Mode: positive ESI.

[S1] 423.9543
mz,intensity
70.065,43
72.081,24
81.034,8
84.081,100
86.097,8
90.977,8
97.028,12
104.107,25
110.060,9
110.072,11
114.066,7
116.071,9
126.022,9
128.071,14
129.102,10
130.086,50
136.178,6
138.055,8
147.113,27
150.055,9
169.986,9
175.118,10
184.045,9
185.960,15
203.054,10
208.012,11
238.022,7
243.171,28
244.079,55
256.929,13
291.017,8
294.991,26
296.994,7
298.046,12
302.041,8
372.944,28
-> Fragments with one fitting formula: 147.113 C6H15N2O2+, 138.055 C7H8NO2+, 128.071 C6H10NO2+, 116.071 C5H10NO2+, 110.060 C6H8NO+, 104.107 C5H14NO+, 97.028 C5H5O2+, 86.097 C5H12N+, 84.081 C5H10N+, 81.034 C5H5O+, 72.081 C4H10N+, 70.065 C4H8N+. Formula: undetermined. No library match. Eluted at 0.2 min.

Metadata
Organism or sample type: Mus musculus
Acquired on: Q Exactive
Preparation in this study: Mouse feces extracts analysed by C18 reversed-phase UHPLC on a Thermo Q Exactive, positive polarity LC-MS/MS.
Sample metadata: material: feces; medium: normal chow diet; genotype: wild type
Title: SEED - Fpr1
Keywords: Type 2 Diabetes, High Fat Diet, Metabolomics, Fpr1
